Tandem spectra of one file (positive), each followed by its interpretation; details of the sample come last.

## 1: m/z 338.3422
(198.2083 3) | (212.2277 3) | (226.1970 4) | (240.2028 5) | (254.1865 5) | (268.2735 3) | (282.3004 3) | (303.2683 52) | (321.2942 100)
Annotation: The ion is C22H44NO+. This scan alone may not settle the call. Some main peaks are unassigned, so the spectrum may be mixed. Retention 2174 s.

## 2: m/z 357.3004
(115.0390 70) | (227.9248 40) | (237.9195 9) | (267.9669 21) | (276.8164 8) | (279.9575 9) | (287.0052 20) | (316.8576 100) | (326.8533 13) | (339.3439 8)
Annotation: Best ion formula, uncertain: C21H41O4+. Some main peaks are unassigned, so the spectrum may be mixed. Retention 2178 s.

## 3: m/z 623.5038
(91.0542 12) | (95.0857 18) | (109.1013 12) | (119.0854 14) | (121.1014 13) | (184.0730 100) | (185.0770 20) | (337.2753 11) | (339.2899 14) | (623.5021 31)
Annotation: Formula candidates: C41H67O4+ (77% of fragment height). Top candidate: [M+H]+ of C41H66O4. Assuming C41H67O4+: fragments: 339.2899 C21H39O3+, 121.1014 C9H13+, 119.0854 C9H11+, 109.1013 C8H13+, 95.0857 C7H11+, 91.0542 C7H7+. Retention 2193 s.

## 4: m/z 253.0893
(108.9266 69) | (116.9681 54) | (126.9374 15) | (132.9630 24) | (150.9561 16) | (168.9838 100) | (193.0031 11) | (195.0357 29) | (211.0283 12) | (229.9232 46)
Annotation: Unassigned. Retention 2195 s.

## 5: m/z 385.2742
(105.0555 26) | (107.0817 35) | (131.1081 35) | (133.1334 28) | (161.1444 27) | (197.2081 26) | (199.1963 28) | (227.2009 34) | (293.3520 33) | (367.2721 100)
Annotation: Best ion formula, uncertain: C25H37O3+. Retention 2223 s.

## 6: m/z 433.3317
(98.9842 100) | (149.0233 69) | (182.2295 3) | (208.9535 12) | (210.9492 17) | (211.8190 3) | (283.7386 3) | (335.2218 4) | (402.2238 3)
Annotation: Best ion formula, uncertain: C27H45O4+. Some main peaks are unassigned, so the spectrum may be mixed. Retention 2223 s.

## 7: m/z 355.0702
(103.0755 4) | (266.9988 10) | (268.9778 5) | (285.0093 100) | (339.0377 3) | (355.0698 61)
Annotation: Reads as siloxane background ion. Retention 2236 s.

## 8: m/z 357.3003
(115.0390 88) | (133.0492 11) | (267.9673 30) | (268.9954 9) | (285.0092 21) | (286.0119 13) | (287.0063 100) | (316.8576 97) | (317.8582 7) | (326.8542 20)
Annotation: Best ion formula, uncertain: C21H41O4+. Retention 2247 s.

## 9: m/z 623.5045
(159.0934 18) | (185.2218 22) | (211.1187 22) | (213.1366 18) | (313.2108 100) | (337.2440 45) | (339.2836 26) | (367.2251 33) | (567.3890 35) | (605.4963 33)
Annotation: The ion is C41H67O4+. This scan alone may not settle the call. Retention 2259 s.

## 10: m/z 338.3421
(95.0856 44) <C7H11+> | (97.1012 52) <C7H13+> | (109.1012 33) <C8H13+> | (111.1167 31) <C8H15+> | (114.0914 37) <C6H12NO+> | (121.1012 30) <C9H13+> | (135.1166 41) <C10H15+> | (149.1322 34) <C11H17+> | (303.3039 26) <C22H39+ (loss of H2O + NH3)> | (338.3412 100) <C22H44NO+ (precursor)>
Annotation: C22H44NO+; most likely C22H43NO as [M+H]+. No structure assigned. Class: Fatty Acyls. Retention 2262 s.

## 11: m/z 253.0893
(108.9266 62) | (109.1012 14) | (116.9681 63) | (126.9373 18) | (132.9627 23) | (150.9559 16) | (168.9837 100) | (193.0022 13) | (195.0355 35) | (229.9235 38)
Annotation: Low-mass fragments fit 109.1012 C8H13+. Retention 2263 s.

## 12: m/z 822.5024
(325.1335 6) <C22H17N2O+> | (368.1264 24) <C22H19NNaO3+> | (382.1348 11) <C27H16N3+> | (386.1201 15) <C18H21NNaO7+> | (586.3478 100) | (588.4111 4) | (604.3375 43) | (763.5726 4) | (765.4127 5) | (766.4723 34)
Annotation: C48H69N3NaO7+; most likely C48H69N3O7 as [M+Na]+. No structure assigned. This scan alone may not settle the call. Retention 2282 s.
Ranked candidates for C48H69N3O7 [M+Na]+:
0.05 CC(C)(C)c1cc(Cn2c(=O)n(Cc3cc(C(C)(C)C)c(O)c(C(C)(C)C)c3)c(=O)n(Cc3cc(C(C)(C)C)c(O)c(C(C)(C)CO)c3)c2=O)cc(C(C)(C)C)c1O (in silico)
0.03 CC(C)(C)c1cc(Cn2c(=O)n(Cc3cc(C(C)(C)C)c(O)c(C(C)(C)C)c3)c(=O)n(C(O)c3cc(C(C)(C)C)c(O)c(C(C)(C)C)c3)c2=O)cc(C(C)(C)C)c1O (in silico)
0.03 CC(C)(C)c1cc(Cn2c(=O)n(Cc3cc(C(C)(C)C)c(O)c(C(C)(C)C)c3)c(=O)n(Cc3cc(C(C)(C)C)c(O)c(C(C)(C)C)c3O)c2=O)cc(C(C)(C)C)c1O (in silico)
0.89 something else

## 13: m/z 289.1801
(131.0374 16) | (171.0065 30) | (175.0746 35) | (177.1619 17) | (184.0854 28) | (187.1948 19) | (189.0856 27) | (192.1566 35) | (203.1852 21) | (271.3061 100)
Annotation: Best ion formula, uncertain: C18H25O3+. Retention 2312 s.

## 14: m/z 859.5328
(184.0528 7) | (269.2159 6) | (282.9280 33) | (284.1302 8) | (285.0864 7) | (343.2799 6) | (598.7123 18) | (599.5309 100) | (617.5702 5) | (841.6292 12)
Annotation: Best ion formula, uncertain: C45H80O13P+. This scan alone may not settle the call. Retention 2344 s.

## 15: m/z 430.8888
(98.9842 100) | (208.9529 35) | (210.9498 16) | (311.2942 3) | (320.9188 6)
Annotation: Reads as inorganic or metal-containing ion. Retention 2355 s.

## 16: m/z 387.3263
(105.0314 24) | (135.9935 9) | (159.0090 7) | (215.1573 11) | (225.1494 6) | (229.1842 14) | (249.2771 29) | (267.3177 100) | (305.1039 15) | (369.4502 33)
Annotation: The ion is C26H43O2+. This scan alone may not settle the call. Some main peaks are unassigned, so the spectrum may be mixed. Retention 2388 s.

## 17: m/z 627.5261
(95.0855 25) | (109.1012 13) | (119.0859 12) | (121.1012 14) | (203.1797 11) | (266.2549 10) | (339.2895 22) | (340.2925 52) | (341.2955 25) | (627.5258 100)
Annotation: Low-mass fragments fit 121.1012 C9H13+, 119.0859 C9H11+, 109.1012 C8H13+, 95.0855 C7H11+. Retention 2389 s.

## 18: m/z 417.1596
(147.1167 18) <C11H15+> | (161.1319 2) <C12H17+> | (165.0309 2) | (215.1427 4) <C15H19O+> | (223.0516 6) <C11H12O3P+> | (229.0021 24) <C5H11O6P2+> | (279.1141 4) <C15H20O3P+> | (305.0337 5) <C11H15O6P2+> | (361.0958 11) <C15H23O6P2+ (loss of C4H8)> | (417.1584 100) <C19H31O6P2+ (precursor)>
Annotation: [M+H]+ of C19H30O6P2; a weak lead is CC(C)(C)c1ccc(OP2OCC3(COP(O)OC3)CO2)c(C(C)(C)C)c1 or something close to it. Retention 2392 s.
Ranked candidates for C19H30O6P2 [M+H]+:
0.35 CC(C)(C)c1ccc(OP2OCC3(COP(O)OC3)CO2)c(C(C)(C)C)c1
0.65 something else

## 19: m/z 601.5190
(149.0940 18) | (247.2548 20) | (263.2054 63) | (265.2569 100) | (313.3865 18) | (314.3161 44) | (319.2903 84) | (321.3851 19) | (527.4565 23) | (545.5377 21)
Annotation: Best ion formula, uncertain: C39H69O4+. This scan alone may not settle the call. Retention 2404 s.

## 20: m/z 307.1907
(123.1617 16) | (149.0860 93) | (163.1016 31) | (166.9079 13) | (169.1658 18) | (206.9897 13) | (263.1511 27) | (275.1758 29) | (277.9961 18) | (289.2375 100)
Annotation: The ion is C18H27O4+. This scan alone may not settle the call. Retention 2414 s.

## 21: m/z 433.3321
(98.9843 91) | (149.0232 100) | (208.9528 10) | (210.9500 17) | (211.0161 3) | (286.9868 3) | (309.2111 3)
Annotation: Best ion formula, uncertain: C27H45O4+. Some main peaks are unassigned, so the spectrum may be mixed. Retention 2418 s.

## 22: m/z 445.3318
(97.1011 19) <C7H13+> | (132.8697 5) | (139.1481 17) <C10H19+> | (149.0233 100) <C8H5O3+> | (167.0340 6) <C8H7O4+> | (177.0911 24) <C11H13O2+> | (310.3409 5) | (318.6656 5) | (341.0180 8) | (359.0270 16)
Annotation: C28H45O4+; most likely C28H44O4 as [M+H]+. No structure assigned. Retention 2436 s.
Ranked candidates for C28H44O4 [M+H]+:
0.11 CCCCCCC=CCCOC(=O)c1ccccc1C(=O)OCCCCCCCCCC (in silico)
0.89 something else

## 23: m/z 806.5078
(152.0067 61) <C3H3N3NaO3+> | (184.0732 5) <C10H11NNaO+> | (219.1743 52) <C15H23O+> | (241.1562 42) <C15H22NaO+> | (370.1740 100) <C18H25N3NaO4+> | (588.3411 35) | (806.5077 89) <C48H69N3NaO6+ (precursor)>
Annotation: [M+Na]+ of C48H69N3O6; a weak lead is CC(C)Cc1cc(Cn2c(=O)n(Cc3cc(CC(C)C)c(O)c(C(C)(C)C)c3)c(=O)n(Cc3cc(CC(C)C)c(O)c(C(C)(C)C)c3)c2=O)cc(C(C)(C)C)c1O or something close to it. Retention 2440 s.
Ranked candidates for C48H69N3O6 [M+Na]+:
0.30 Irganox 3114, CC(C)(C)c1cc(Cn2c(=O)n(Cc3cc(C(C)(C)C)c(O)c(C(C)(C)C)c3)c(=O)n(Cc3cc(C(C)(C)C)c(O)c(C(C)(C)C)c3)c2=O)cc(C(C)(C)C)c1O
0.03 CC(C)Cc1cc(Cn2c(=O)n(Cc3cc(CC(C)C)c(O)c(C(C)(C)C)c3)c(=O)n(Cc3cc(CC(C)C)c(O)c(C(C)(C)C)c3)c2=O)cc(C(C)(C)C)c1O
0.67 something else

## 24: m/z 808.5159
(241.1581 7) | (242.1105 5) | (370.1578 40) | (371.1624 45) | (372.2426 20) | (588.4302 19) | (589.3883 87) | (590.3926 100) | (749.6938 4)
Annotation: Best ion formula, uncertain: C48H69N3NaO6+. What was isolated is the M+2 isotope of that ion. Retention 2450 s.

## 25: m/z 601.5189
(95.0856 70) <C7H11+> | (97.1012 22) <C7H13+> | (109.1012 45) <C8H13+> | (121.1012 40) <C9H13+> | (123.1167 29) <C9H15+> | (135.1167 33) <C10H15+> | (149.1324 17) <C11H17+> | (263.2366 18) <C18H31O+> | (265.2523 20) <C18H33O+> | (601.5183 100) <C39H69O4+ (precursor)>
Annotation: C39H69O4+; most likely C39H70O5 as [M+H-H2O]+. No structure assigned. Retention 2467 s.

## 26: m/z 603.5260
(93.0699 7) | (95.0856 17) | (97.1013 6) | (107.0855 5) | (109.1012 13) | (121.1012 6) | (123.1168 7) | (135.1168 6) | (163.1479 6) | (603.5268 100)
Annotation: Low-mass fragments fit 163.1479 C12H19+, 135.1168 C10H15+, 123.1168 C9H15+, 121.1012 C9H13+, 109.1012 C8H13+, 107.0855 C8H11+, 97.1013 C7H13+, 95.0856 C7H11+, 93.0699 C7H9+. Retention 2516 s.

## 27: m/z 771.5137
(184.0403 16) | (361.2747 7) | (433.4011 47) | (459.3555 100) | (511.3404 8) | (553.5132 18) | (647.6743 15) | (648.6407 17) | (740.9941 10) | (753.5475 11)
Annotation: Best ion formula, uncertain: C40H77NaO10P+. This scan alone may not settle the call. Retention 2524 s.

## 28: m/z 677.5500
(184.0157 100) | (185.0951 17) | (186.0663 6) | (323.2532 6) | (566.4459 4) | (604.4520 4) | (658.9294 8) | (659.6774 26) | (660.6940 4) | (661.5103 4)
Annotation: Reads as inorganic or metal-containing ion. This scan alone may not settle the call. Retention 2535 s.

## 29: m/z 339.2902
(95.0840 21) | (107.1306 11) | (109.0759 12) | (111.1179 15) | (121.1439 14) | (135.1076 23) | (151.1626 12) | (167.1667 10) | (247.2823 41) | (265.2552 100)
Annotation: The ion is C21H39O3+. This scan alone may not settle the call. Retention 2547 s.

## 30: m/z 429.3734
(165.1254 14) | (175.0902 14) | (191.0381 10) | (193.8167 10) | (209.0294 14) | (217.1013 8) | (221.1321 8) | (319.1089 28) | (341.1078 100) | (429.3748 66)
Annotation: Best ion formula, uncertain: C29H49O2+. This scan alone may not settle the call. Some main peaks are unassigned, so the spectrum may be mixed. Retention 2558 s.

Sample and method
Sample origin: Homo sapiens
MS platform: LTQ Orbitrap Velos
Study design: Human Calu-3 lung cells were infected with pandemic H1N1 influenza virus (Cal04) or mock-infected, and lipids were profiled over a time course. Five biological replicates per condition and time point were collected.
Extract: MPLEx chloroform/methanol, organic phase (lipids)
Time: 7 h
Method: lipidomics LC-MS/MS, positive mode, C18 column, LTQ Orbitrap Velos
Treatment: mock infection
Strain: Calu-3
Material: cultured lung cells, lipid extract
Study: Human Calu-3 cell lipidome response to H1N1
